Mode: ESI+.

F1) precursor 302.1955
	mass=62.060, height=7 [C2H8NO+]
	mass=81.070, height=7 [C6H9+]
	mass=102.091, height=100 [C5H12NO+]
	mass=103.095, height=6
	mass=104.107, height=4 [C5H14NO+]
	mass=123.044, height=5 [C7H7O2+]
	mass=123.117, height=26 [C9H15+]
	mass=128.107, height=4
	mass=137.060, height=26 [C8H9O2+]
	mass=151.039, height=14 [C8H7O3+]
	mass=179.071, height=3
	mass=302.196, height=59 [precursor]
ID: Tentatively CC1(C)CC(OC(=O)CCC(=O)O)CC(C)(C)N1CCO (C15H27NO5, [M+H]+). tR 42 s.
Chance of each structure for C15H27NO5 [M+H]+: CC1(C)CC(OC(=O)CCC(=O)O)CC(C)(C)N1CCO, p=0.62; CC1(C)CC(O)CC(C)(C)N1CCOC(=O)CCC(=O)O, p=0.05; CCON1C(C)(C)CC(OC(=O)CCC(=O)O)CC1(C)C, p=0.04; CC(O)N1C(C)(C)CC(OC(=O)CCC(=O)O)CC1(C)C, p=0.03; something else, p=0.26

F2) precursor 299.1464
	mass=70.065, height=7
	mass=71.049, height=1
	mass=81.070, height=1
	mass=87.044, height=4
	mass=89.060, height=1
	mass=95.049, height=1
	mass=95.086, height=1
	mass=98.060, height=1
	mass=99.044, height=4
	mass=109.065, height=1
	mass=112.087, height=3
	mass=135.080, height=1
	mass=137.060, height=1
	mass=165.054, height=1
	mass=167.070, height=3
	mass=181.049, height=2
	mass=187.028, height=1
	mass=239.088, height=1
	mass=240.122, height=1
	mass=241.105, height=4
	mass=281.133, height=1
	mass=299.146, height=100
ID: Small ions: 109.065 C7H9O+, 95.086 C7H11+, 89.060 C4H9O2+, 87.044 C4H7O2+, 81.070 C6H9+, 71.049 C4H7O+, 70.065 C4H8N+. Possible markers: 70.065 (proline immonium). tR 43 s.

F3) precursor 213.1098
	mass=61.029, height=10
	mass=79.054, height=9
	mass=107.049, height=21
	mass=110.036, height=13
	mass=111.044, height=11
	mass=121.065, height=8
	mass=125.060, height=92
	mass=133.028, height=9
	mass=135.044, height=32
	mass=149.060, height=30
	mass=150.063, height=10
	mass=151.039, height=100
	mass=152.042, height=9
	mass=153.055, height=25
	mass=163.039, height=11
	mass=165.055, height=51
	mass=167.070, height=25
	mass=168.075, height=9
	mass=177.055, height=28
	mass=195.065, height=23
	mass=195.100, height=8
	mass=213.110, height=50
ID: Ion formula probably C9H18NaO4+. The call may need more than this one scan. Much of the strong signal is not assigned to this ion. tR 44 s.

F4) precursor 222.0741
	mass=69.070, height=14 [C5H9+]
	mass=71.049, height=11 [C4H7O+]
	mass=93.070, height=12 [C7H9+]
	mass=95.049, height=17 [C6H7O+]
	mass=95.085, height=14 [C7H11+]
	mass=97.065, height=12 [C6H9O+]
	mass=99.044, height=26 [C5H7O2+]
	mass=107.086, height=15 [C8H11+]
	mass=109.065, height=20 [C7H9O+]
	mass=121.065, height=12 [C8H9O+]
	mass=123.080, height=19
	mass=135.081, height=24
	mass=147.080, height=16
	mass=163.075, height=23
	mass=163.111, height=15
	mass=165.091, height=14
	mass=168.073, height=12
	mass=177.090, height=13
	mass=204.063, height=100 [C9H11NNaO3+ (loss of H2O)]
	mass=205.066, height=11
	mass=205.122, height=12
	mass=222.074, height=64 [precursor]
ID: C9H13NNaO4+; most likely C9H13NO4 as [M+Na]+. No structure assigned. A better scan would help confirm this. tR 45 s.

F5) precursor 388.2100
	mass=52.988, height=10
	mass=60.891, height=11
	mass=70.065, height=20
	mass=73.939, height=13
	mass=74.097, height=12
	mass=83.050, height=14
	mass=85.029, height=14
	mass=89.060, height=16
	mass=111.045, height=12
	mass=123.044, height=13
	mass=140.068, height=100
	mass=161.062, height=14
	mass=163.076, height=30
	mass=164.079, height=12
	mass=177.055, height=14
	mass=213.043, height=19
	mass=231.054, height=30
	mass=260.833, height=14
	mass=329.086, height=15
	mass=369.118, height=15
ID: Ion formula probably C22H30NO5+. A better scan would help confirm this. tR 45 s.

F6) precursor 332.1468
	mass=105.033, height=10 [C7H5O+]
	mass=137.060, height=9 [C8H9O2+]
	mass=149.060, height=100 [C9H9O2+]
	mass=150.063, height=11
	mass=167.070, height=9 [C9H11O3+]
ID: Tentatively Diethylene glycol dibenzoate, O=C(OCCOCCOC(=O)c1ccccc1)c1ccccc1 (C18H18O5, [M+NH4]+). Likely class: Benzene and substituted derivatives. tR 46 s.
Chance of each structure for C18H18O5 [M+NH4]+: Diethylene glycol dibenzoate, O=C(OCCOCCOC(=O)c1ccccc1)c1ccccc1, p=0.68; something else, p=0.32

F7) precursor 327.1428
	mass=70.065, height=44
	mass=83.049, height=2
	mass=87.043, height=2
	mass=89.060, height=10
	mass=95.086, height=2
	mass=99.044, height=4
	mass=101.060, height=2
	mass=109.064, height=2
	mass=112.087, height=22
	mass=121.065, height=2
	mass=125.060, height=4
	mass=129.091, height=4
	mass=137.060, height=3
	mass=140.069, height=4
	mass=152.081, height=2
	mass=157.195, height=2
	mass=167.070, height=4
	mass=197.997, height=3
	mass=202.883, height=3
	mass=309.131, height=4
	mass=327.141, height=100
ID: Small ions: 152.081 C7H10N3O+, 101.060 C5H9O2+, 89.060 C4H9O2+, 87.043 C4H7O2+, 70.065 C4H8N+. Possible markers: 89.060 (polyethylene glycol unit), 70.065 (proline immonium). Formula candidates: C10H24N4O6P+, score 0.19. tR 46 s.

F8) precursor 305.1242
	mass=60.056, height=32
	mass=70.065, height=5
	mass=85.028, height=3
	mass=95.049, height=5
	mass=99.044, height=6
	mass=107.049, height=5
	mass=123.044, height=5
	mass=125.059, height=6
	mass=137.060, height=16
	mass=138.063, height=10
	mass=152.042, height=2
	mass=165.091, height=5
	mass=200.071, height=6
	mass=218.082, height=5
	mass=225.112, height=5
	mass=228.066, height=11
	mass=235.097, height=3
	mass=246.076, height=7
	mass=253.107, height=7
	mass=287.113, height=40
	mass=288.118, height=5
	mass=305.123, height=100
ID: Losses from the precursor: H2O to 287.113. Formula candidates: C14H17N4O4+, score 0.78. The first would be C14H16N4O4 as [M+H]+. Under C14H17N4O4+: assigned ions: 287.113 C14H15N4O3+, 246.076 C13H12NO4+, 228.066 C13H10NO3+, 218.082 C12H12NO3+, 200.071 C12H10NO2+, 165.091 C10H13O2+, 137.060 C8H9O2+, 125.059 C7H9O2+, 123.044 C7H7O2+, 107.049 C7H7O+, 99.044 C5H7O2+, 95.049 C6H7O+, 85.028 C4H5O2+, 70.065 C4H8N+. tR 47 s.

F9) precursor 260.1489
	mass=70.065, height=27
	mass=74.097, height=18
	mass=87.044, height=28 [C4H7O2+]
	mass=95.049, height=25 [C6H7O+]
	mass=97.065, height=18 [C6H9O+]
	mass=99.044, height=22 [C5H7O2+]
	mass=109.065, height=17 [C7H9O+]
	mass=112.087, height=14
	mass=113.060, height=37 [C6H9O2+]
	mass=116.071, height=15
	mass=117.055, height=19 [C5H9O3+]
	mass=118.086, height=17
	mass=125.060, height=21 [C7H9O2+]
	mass=137.060, height=62 [C8H9O2+]
	mass=153.091, height=14 [C9H13O2+]
	mass=158.093, height=22
	mass=198.149, height=31 [C11H20NO2+ (loss of CH2O3)]
	mass=200.128, height=15 [C10H18NO3+ (loss of C2H4O2)]
	mass=207.101, height=15 [C12H15O3+ (loss of 2 H2O + NH3)]
	mass=224.165, height=46
	mass=242.175, height=100
	mass=243.179, height=19
ID: Ion formula C12H22NO5+; adduct and structure open. A better scan would help confirm this. tR 48 s.

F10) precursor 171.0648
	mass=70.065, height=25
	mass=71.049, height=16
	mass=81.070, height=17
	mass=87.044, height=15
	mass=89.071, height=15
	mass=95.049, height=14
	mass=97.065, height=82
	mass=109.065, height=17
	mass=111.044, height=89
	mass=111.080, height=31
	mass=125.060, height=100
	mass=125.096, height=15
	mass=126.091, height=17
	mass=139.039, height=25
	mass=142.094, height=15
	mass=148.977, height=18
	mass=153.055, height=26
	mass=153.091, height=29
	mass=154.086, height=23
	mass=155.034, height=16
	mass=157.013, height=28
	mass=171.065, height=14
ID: Losses from the precursor: H2O to 153.055, CH2O2 to 125.060, C2H4O2 to 111.044, C2H2O3 to 97.065. Small ions: 89.071 C3H9N2O+, 87.044 C4H7O2+, 81.070 C6H9+, 71.049 C4H7O+. tR 48 s.

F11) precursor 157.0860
	mass=55.018, height=9 [C3H3O+]
	mass=56.965, height=10
	mass=69.070, height=8 [C5H9+ (loss of C3H4O3)]
	mass=70.065, height=9
	mass=71.049, height=12 [C4H7O+ (loss of C4H6O2)]
	mass=86.060, height=17
	mass=87.044, height=7 [C4H7O2+ (loss of C4H6O)]
	mass=93.070, height=19 [C7H9+ (loss of CH2O2 + H2O)]
	mass=97.008, height=14
	mass=97.028, height=6 [C5H5O2+ (loss of C3H8O)]
	mass=97.065, height=100 [C6H9O+ (loss of C2H4O2)]
	mass=98.060, height=37
	mass=98.068, height=10
	mass=99.044, height=16 [C5H7O2+ (loss of C3H6O)]
	mass=106.992, height=17
	mass=111.044, height=14 [C6H7O2+ (loss of C2H6O)]
	mass=111.080, height=61 [C7H11O+ (loss of CH2O2)]
	mass=112.076, height=8
	mass=125.003, height=40
	mass=139.075, height=58 [C8H11O2+ (loss of H2O)]
	mass=140.079, height=7
	mass=157.086, height=18 [precursor]
ID: C8H13O3+; most likely C8H12O3 as [M+H]+. No structure assigned. tR 49 s.
Chance of each structure for C8H12O3 [M+H]+: 6-(2-oxopropyl)oxan-2-one, CC(=O)CC1CCCC(=O)O1, p=0.14; 5-butanoyloxolan-2-one, CCCC(=O)C1CCC(=O)O1, p=0.08; 3-(3-oxobutyl)oxolan-2-one, CC(=O)CCC1CCOC1=O, p=0.04; something else, p=0.74

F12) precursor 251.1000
	mass=59.050, height=9 [C3H7O+]
	mass=70.065, height=3 [C4H8N+]
	mass=71.049, height=5 [C4H7O+]
	mass=81.070, height=7 [C6H9+]
	mass=97.065, height=4 [C6H9O+]
	mass=99.044, height=5 [C5H7O2+]
	mass=107.086, height=3 [C8H11+]
	mass=109.065, height=5 [C7H9O+]
	mass=111.080, height=3 [C7H11O+]
	mass=125.096, height=3
	mass=127.112, height=9 [C8H15O+]
	mass=139.075, height=3 [C8H11O2+]
	mass=141.091, height=4 [C8H13O2+]
	mass=151.112, height=3
	mass=155.070, height=2 [C8H11O3+ (loss of C2H5N2NaO)]
	mass=155.107, height=14 [C9H15O2+ (loss of CHN2NaO2)]
	mass=179.106, height=7
	mass=191.068, height=3 [C9H12NaO3+ (loss of CH4N2O)]
	mass=197.117, height=21
	mass=198.120, height=5
	mass=215.128, height=11
	mass=251.101, height=100 [precursor]
ID: C10H16N2NaO4+; most likely C10H16N2O4 as [M+Na]+. No structure assigned. Another ion of the same compound would help confirm this. tR 49 s.

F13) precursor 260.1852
	mass=70.065, height=7 [C4H8N+]
	mass=83.049, height=4 [C5H7O+]
	mass=87.044, height=8 [C4H7O2+]
	mass=95.049, height=8 [C6H7O+]
	mass=97.065, height=5 [C6H9O+]
	mass=107.085, height=4 [C8H11+]
	mass=113.060, height=14 [C6H9O2+]
	mass=116.071, height=4 [C5H10NO2+]
	mass=117.055, height=5 [C5H9O3+]
	mass=123.080, height=4
	mass=125.060, height=7 [C7H9O2+]
	mass=125.096, height=4
	mass=137.060, height=22 [C8H9O2+]
	mass=143.071, height=5 [C7H11O3+]
	mass=158.093, height=6
	mass=175.119, height=4
	mass=198.149, height=15 [C11H20NO2+ (loss of C2H6O2)]
	mass=207.102, height=4
	mass=224.165, height=16 [C13H22NO2+ (loss of 2 H2O)]
	mass=242.175, height=36 [C13H24NO3+ (loss of H2O)]
	mass=243.179, height=4
	mass=260.185, height=100 [precursor]
ID: Ion formula C13H26NO4+; adduct and structure open. A better scan would help confirm this. tR 49 s.

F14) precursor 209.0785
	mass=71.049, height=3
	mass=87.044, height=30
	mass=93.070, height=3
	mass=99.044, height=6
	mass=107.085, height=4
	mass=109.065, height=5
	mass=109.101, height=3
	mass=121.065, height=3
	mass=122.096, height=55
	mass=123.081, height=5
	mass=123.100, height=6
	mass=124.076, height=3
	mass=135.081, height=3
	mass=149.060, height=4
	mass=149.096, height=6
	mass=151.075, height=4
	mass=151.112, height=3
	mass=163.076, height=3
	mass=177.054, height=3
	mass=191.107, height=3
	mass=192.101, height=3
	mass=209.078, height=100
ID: Ion formula C9H14NaO4+; adduct and structure open. Another ion of the same compound would help confirm this. tR 49 s.

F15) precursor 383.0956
	mass=55.055, height=4 [C4H7+]
	mass=69.034, height=4 [C4H5O+]
	mass=71.049, height=9 [C4H7O+]
	mass=81.070, height=5 [C6H9+]
	mass=83.049, height=11 [C5H7O+]
	mass=85.028, height=48 [C4H5O2+]
	mass=85.065, height=4 [C5H9O+]
	mass=97.028, height=28 [C5H5O2+]
	mass=99.044, height=10 [C5H7O2+]
	mass=103.039, height=50 [C4H7O3+]
	mass=109.028, height=8 [C6H5O2+]
	mass=115.038, height=5 [C5H7O3+]
	mass=127.039, height=77 [C6H7O3+]
	mass=140.068, height=20
	mass=145.050, height=31 [C6H9O4+]
	mass=157.050, height=19 [C7H9O4+]
	mass=163.060, height=21 [C6H11O5+]
	mass=167.107, height=8 [C10H15O2+]
	mass=169.122, height=37 [C10H17O2+]
	mass=185.042, height=22 [C6H10NaO5+]
	mass=221.043, height=17 [C9H10NaO5+]
	mass=383.094, height=100 [precursor]
ID: C15H20NaO10+; most likely C15H20O10 as [M+Na]+. No structure assigned. tR 50 s.

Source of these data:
Organism or sample type: Homo sapiens
Instrument: Q Exactive
Study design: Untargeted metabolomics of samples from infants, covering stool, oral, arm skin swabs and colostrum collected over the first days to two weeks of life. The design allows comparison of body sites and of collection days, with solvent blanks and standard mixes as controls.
Material: oral cavity swab
Method: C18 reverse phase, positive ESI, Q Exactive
Time: day 2
Extract: ethanol-water (9:1)
Keywords: SEED, untargeted metabolomics, fecal
MassIVE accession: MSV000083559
